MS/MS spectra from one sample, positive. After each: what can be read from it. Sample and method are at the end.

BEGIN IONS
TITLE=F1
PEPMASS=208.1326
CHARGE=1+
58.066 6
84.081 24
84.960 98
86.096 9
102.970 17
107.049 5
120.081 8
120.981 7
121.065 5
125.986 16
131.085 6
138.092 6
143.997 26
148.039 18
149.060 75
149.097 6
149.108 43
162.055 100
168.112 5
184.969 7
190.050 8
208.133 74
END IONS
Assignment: Ion formula probably C12H18NO2+. Much of the strong signal is not assigned to this ion. RT 1.0 min.

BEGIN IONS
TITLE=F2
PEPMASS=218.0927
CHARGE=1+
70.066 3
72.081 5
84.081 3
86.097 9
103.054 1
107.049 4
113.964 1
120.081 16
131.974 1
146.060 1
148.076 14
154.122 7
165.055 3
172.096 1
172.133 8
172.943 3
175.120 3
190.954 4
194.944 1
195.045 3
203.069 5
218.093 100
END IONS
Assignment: Ion formula probably C11H12N3O2+. RT 1.1 min.

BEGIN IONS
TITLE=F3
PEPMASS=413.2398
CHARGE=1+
66.968 3
70.065 29 C4H8N+
72.081 7 C4H10N+
84.081 23 C5H10N+
86.097 18 C5H12N+
110.071 7 C5H8N3+
110.097 6 C7H12N+
114.066 3 C4H8N3O+
116.071 5 C5H10NO2+
120.081 4 C8H10N+
129.103 4 C6H13N2O+
130.087 6 C6H12NO2+
132.857 3
137.108 4 C8H13N2+
148.113 3 C10H14N+
215.138 5 C10H19N2O3+
308.195 7
371.231 5
413.240 100 C19H33N4O6+ precursor
END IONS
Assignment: Ion formula probably C19H33N4O6+. This ion alone may not settle the call. Estimated probability 0.70. RT 1.0 min.

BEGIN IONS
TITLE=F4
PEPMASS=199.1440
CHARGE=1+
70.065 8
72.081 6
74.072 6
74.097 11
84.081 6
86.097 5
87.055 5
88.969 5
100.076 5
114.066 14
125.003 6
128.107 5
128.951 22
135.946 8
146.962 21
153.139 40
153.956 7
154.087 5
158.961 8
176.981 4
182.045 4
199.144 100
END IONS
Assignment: Ion formula probably C10H19N2O2+. This ion alone may not settle the call. RT 1.0 min.

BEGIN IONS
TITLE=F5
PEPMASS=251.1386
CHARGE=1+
60.045 6 C2H6NO+
70.066 22 C4H8N+
72.081 24 C4H10N+
84.081 52 C5H10N+
84.960 6
85.064 6 C5H9O+
86.097 100 C5H12N+
87.044 5 C4H7O2+
110.071 6
114.066 21
120.081 7 C8H10N+
129.103 9 C6H13N2O+
130.086 32 C6H12NO2+
138.053 22
147.113 12 C6H15N2O2+
154.084 21
155.070 7 C8H11O3+ (loss of C5H8N2)
164.070 8
176.938 6
196.145 6
232.929 27
251.139 83 C13H19N2O3+ precursor
END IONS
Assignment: Ion formula probably C13H19N2O3+. This ion alone may not settle the call. Estimated probability 0.64. RT 0.9 min.

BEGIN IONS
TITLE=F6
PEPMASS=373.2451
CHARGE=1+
70.065 9 C4H8N+
72.081 11 C4H10N+
84.045 7 C4H6NO+
84.081 12 C5H10N+
86.097 100 C5H12N+
101.071 6 C4H9N2O+
114.066 7 C4H8N3O+
116.071 3
129.103 3
130.050 45 C5H8NO3+
130.086 6 C6H12NO2+
147.077 83 C5H11N2O3+
147.113 6 C6H15N2O2+
199.181 32 C11H23N2O+
227.175 8 C12H23N2O2+
260.160 10 C11H22N3O4+
END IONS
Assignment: [M+H]+ of C17H32N4O5; a weak lead is Ile-Ile-Gln, CCC(C)C(N)C(=O)NC(C(=O)NC(CCC(N)=O)C(=O)O)C(C)CC or something close to it. Estimated probability 0.52. RT 1.1 min.
Ranked candidates for C17H32N4O5 [M+H]+: 12% Ile-Ile-Gln, CCC(C)C(N)C(=O)NC(C(=O)NC(CCC(N)=O)C(=O)O)C(C)CC; 4% Ile-Leu-Gln, CCC(C)C(N)C(=O)NC(CC(C)C)C(=O)NC(CCC(N)=O)C(=O)O; 3% Leu-Leu-Gln, CC(C)CC(N)C(=O)NC(CC(C)C)C(=O)NC(CCC(N)=O)C(=O)O; 81% none of these

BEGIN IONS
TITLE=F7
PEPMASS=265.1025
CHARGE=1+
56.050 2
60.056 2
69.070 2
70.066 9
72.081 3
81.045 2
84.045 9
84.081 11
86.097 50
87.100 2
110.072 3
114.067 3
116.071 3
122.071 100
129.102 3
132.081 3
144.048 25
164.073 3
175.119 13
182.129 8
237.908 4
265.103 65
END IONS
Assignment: By mass alone: 122.071 C6H8N3+, 86.097 C5H12N+, 84.081 C5H10N+, 84.045 C4H6NO+, 70.066 C4H8N+. Possible markers: 86.097 (leucine or isoleucine immonium). RT 1.0 min.

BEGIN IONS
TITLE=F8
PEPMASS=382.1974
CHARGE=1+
60.045 5 C2H6NO+
70.066 25 C4H8N+
72.081 25 C4H10N+
74.061 5 C3H8NO+
84.081 34 C5H10N+
86.097 51 C5H12N+
101.071 17 C4H9N2O+
110.072 9 C5H8N3+
116.071 7 C5H10NO2+
120.081 10 C8H10N+
128.107 7 C7H14NO+
129.102 9 C6H13N2O+
136.076 10 C8H10NO+
147.184 5
155.179 5
156.077 5 C6H10N3O2+
173.129 100 C8H17N2O2+
182.081 6 C9H12NO3+
201.123 33 C9H17N2O3+
235.110 6
263.013 5
382.198 21 C18H28N3O6+ precursor
END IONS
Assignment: Ion C18H28N3O6+, likely [M+H]+ of C18H27N3O6; structure open. Likely class: Polypeptides. Estimated probability 0.97. RT 0.9 min.
Ranked candidates for C18H27N3O6 [M+H]+: 30% Ser-Leu-Tyr, CC(C)CC(NC(=O)C(N)CO)C(=O)NC(Cc1ccc(O)cc1)C(=O)O; 12% Ser-Ile-Tyr, CCC(C)C(NC(=O)C(N)CO)C(=O)NC(Cc1ccc(O)cc1)C(=O)O; 58% none of these

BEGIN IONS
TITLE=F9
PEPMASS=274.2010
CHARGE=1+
70.065 10 C4H8N+
72.081 9 C4H10N+
84.081 8 C5H10N+
84.960 4
86.097 23 C5H12N+
115.087 9
116.071 11 C5H10NO2+
121.065 21 C8H9O+
126.022 24
129.102 4
130.123 4 C7H16NO+
136.076 4 C8H10NO+
143.082 6
149.060 20 C9H9O2+
157.134 7
185.128 4
194.190 6 C13H24N+ (loss of CH4O4)
196.170 13 C12H22NO+ (loss of C2H6O3)
232.928 9
250.939 6
256.190 30 C14H26NO3+ (loss of H2O)
274.201 100 C14H28NO4+ precursor
END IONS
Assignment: Ion C14H28NO4+, likely [M+H]+ of C14H27NO4; structure open. A better scan would help confirm this. Estimated probability 0.74. RT 1.0 min.

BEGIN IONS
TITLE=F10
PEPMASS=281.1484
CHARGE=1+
70.029 5 C3H4NO+
70.065 22 C4H8N+
72.081 62 C4H10N+
84.081 37 C5H10N+
86.096 55 C5H12N+
87.044 20 C4H7O2+
110.061 8 C6H8NO+
110.071 5
114.066 10
117.054 6 C5H9O3+
118.086 10 C5H12NO2+
120.081 50 C8H10N+
129.102 8 C6H13N2O+
130.086 10 C6H12NO2+
136.076 5 C8H10NO+
162.077 5
166.086 18 C9H12NO2+
168.113 36
195.113 32 C10H15N2O2+ (loss of C4H6O2)
235.109 11 C12H15N2O3+ (loss of C2H6O)
263.105 6
281.149 100 C14H21N2O4+ precursor
END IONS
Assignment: Ion formula probably C14H21N2O4+. Estimated probability 0.53. RT 1.0 min.

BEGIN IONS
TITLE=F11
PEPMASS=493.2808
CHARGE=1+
70.065 4 C4H8N+
72.081 12 C4H10N+
84.081 15 C5H10N+
86.096 5 C5H12N+
98.097 13 C6H12N+
100.076 8 C5H10NO+
112.112 43 C7H14N+
120.081 5 C8H10N+
129.139 27 C7H17N2+
130.087 5 C6H12NO2+
155.118 21 C8H15N2O+
198.160 13 C10H20N3O+
212.176 7 C11H22N3O+
219.147 5
229.203 7 C11H25N4O+
240.172 11 C12H22N3O2+
251.070 14 C16H11O3+
265.085 15 C17H13O3+
322.145 5 C20H20NO3+
464.254 6 C27H34N3O4+ (loss of CH3N)
476.247 4
493.281 100 C28H37N4O4+ precursor
END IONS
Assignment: [M+H]+ of C28H36N4O4; a weak lead is O=C1C2c3cc(ccc3OC2c2ccc(O)cc2)C2CC(O)=NCCCN1CCCCNCCCN2 or something close to it. Estimated probability 0.52. RT 1.1 min.
Ranked candidates for C28H36N4O4 [M+H]+: 42% O=C1C2c3cc(ccc3OC2c2ccc(O)cc2)C2CC(O)=NCCCN1CCCCNCCCN2; 13% O=C1CC2NCCCNCCCCN(CCCN1)C(=O)C1c3c(cccc32)OC1c1ccc(O)cc1; 6% O=C1CC2NCCCNCCCCN(CCCN1)C(=O)C=Cc1ccc(O)c(c1)Oc1ccc2cc1; 39% none of these

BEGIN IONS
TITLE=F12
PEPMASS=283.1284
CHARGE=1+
70.065 21 C4H8N+
72.081 7 C4H10N+
84.081 33 C5H10N+
86.097 12 C5H12N+
87.044 5 C4H7O2+
89.060 7 C4H9O2+
114.066 17
116.071 7 C5H10NO2+
120.081 8 C8H10N+
129.016 5
130.086 5 C6H12NO2+
136.076 16 C8H10NO+
138.055 16 C7H8NO2+
140.071 5 C7H10NO2+
166.050 100 C8H8NO3+
168.113 30
180.102 5 C10H14NO2+
193.170 5
196.096 19 C10H14NO3+ (loss of C3H5NO2)
213.124 6 C10H17N2O3+ (loss of C3H2O2)
225.076 20 C11H13O5+ (loss of C2H6N2)
265.156 5
END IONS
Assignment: Ion C13H19N2O5+, likely [M+H]+ of C13H18N2O5; structure open. Likely class: Carboxylic acids and derivatives. Estimated probability 0.82. RT 1.0 min.
Ranked candidates for C13H18N2O5 [M+H]+: 24% Cc1cc(O)cc(=O)n1CC(=O)NC(C(=O)O)C(C)C; 76% none of these

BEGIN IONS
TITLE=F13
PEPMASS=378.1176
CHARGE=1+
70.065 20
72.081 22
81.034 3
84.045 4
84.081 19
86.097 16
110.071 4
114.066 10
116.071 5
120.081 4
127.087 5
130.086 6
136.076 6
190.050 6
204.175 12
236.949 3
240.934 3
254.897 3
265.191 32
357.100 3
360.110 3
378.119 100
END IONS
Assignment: By mass alone: 130.086 C6H12NO2+, 127.087 C6H11N2O+, 120.081 C8H10N+, 116.071 C5H10NO2+, 114.066 C4H8N3O+, 110.071 C5H8N3+, 86.097 C5H12N+, 84.081 C5H10N+, 84.045 C4H6NO+, 81.034 C5H5O+, 72.081 C4H10N+, 70.065 C4H8N+. Possible markers: 86.097 (leucine or isoleucine immonium), 84.081 (lysine or pipecolate immonium), 70.065 (proline immonium). RT 1.0 min.

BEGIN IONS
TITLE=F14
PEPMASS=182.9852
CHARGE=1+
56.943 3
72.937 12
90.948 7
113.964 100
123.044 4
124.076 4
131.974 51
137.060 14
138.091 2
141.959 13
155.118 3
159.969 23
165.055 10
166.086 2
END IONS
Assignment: Likely inorganic or metal-containing ion. Estimated probability 0.80. RT 1.1 min.

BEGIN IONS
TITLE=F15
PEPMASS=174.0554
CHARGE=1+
71.050 3
81.070 5
86.006 7
86.097 3
97.065 2
100.076 3
114.091 3
122.019 9
128.017 7
130.039 3
146.060 100 C9H8NO+ (loss of CO)
147.063 3
150.014 14
156.102 20
174.055 58 C10H8NO2+ precursor
END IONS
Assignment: Ion C10H8NO2+, likely [M+H]+ of C10H7NO2; structure open. A better scan would help confirm this. Estimated probability 0.79. RT 1.1 min.

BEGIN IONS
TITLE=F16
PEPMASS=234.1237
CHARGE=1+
68.050 4 C4H6N+
72.081 3
84.081 3
84.960 4
86.097 4
95.060 58 C5H7N2+
96.081 21 C6H10N+
108.081 24 C7H10N+
113.964 6
146.096 10 C10H12N+ (loss of C2H4N2O2)
173.107 4
190.134 100 C11H16N3+ (loss of CO2)
191.137 4
210.951 3
234.124 7 C12H16N3O2+ precursor
END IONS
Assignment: Ion formula probably C12H16N3O2+. Estimated probability 0.59. RT 1.0 min.
Ranked candidates for C12H15N3O2 [M+H]+: 30% Cc1ccc(C)n1C(Cc1cnc[nH]1)C(=O)O; 17% Cc1cc(C(=O)O)c(C)n1CCc1cnc[nH]1; 53% none of these

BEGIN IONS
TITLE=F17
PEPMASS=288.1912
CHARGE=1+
55.055 3
70.065 19 C4H8N+
72.081 100 C4H10N+
84.081 33 C5H10N+
86.060 3
86.097 30 C5H12N+
90.977 12
116.071 5 C5H10NO2+
118.087 15 C5H12NO2+
129.102 4 C6H13N2O+
130.087 17 C6H12NO2+
143.118 55 C7H15N2O+
144.103 4
147.113 4
171.113 27 C8H15N2O2+
175.119 10
189.123 26 C8H17N2O3+ (loss of C5H9NO)
213.159 3
217.064 11
237.909 3
261.055 3
271.107 3
END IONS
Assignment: [M+H]+ of C13H25N3O4; a weak lead is Val-Ala-Val, CC(NC(=O)C(N)C(C)C)C(=O)NC(C(=O)O)C(C)C or something close to it. Likely class: Polypeptides. Estimated probability 0.50. RT 1.0 min.
Ranked candidates for C13H25N3O4 [M+H]+: 50% Val-Ala-Val, CC(NC(=O)C(N)C(C)C)C(=O)NC(C(=O)O)C(C)C; 50% none of these

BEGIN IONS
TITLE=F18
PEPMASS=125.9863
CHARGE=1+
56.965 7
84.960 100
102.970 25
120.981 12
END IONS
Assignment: Probably not a sample metabolite as such: calcium adduct ion, CaC3H4NO2+. Estimated probability 0.65. RT 1.1 min.

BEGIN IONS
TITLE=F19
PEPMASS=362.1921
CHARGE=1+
70.066 65 C4H8N+
72.081 22 C4H10N+
74.060 46 C3H8NO+
84.045 12 C4H6NO+
84.081 40 C5H10N+
86.097 74 C5H12N+
101.071 10 C4H9N2O+
102.055 20 C4H8NO2+
110.072 10 C5H8N3+
114.066 24 C4H8N3O+
118.086 30 C5H12NO2+
120.081 9 C8H10N+
129.102 22 C6H13N2O+
130.087 9 C6H12NO2+
132.102 41 C6H14NO2+
140.070 43 C7H10NO2+
168.065 18 C8H10NO3+
185.092 20 C8H13N2O3+
203.103 100 C8H15N2O4+
231.098 61 C9H15N2O5+
306.179 21
345.110 9
END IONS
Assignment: Ion formula probably C15H28N3O7+. Estimated probability 0.69. RT 1.0 min.

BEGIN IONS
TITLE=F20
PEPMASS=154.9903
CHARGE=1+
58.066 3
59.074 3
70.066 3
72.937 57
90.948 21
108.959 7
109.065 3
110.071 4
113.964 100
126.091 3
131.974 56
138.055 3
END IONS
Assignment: Likely inorganic or metal-containing ion. Estimated probability 0.80. RT 0.9 min.

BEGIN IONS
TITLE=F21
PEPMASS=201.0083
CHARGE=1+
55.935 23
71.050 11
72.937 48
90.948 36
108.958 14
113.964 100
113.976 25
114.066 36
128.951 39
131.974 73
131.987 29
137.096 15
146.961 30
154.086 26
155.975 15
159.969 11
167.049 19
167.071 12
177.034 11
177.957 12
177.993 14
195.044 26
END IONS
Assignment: Likely inorganic or metal-containing ion. Estimated probability 0.80. RT 1.1 min.

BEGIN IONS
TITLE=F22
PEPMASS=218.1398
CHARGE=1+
69.070 5 C5H9+
70.065 14 C4H8N+
72.081 6 C4H10N+
74.072 10
84.081 23 C5H10N+
86.096 33 C5H12N+
100.051 26
109.101 5 C8H13+
112.076 17 C6H10NO+
114.066 7
120.081 100 C8H10N+ (loss of C2H10O4)
154.087 7 C8H12NO2+ (loss of C2H8O2)
154.123 54 C9H16NO+ (loss of CH2O2 + H2O)
154.932 7
158.081 8 C7H12NO3+ (loss of C3H8O)
172.133 48 C9H18NO2+ (loss of CH2O2)
172.943 21
175.119 21
176.092 6 C7H14NO4+ (loss of C3H6)
190.953 32
194.944 9
200.128 19 C10H18NO3+ (loss of H2O)
END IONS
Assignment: Ion formula probably C10H20NO4+. Likely class: Carboxylic acids and derivatives. A better scan would help confirm this. Estimated probability 0.88. RT 1.0 min.
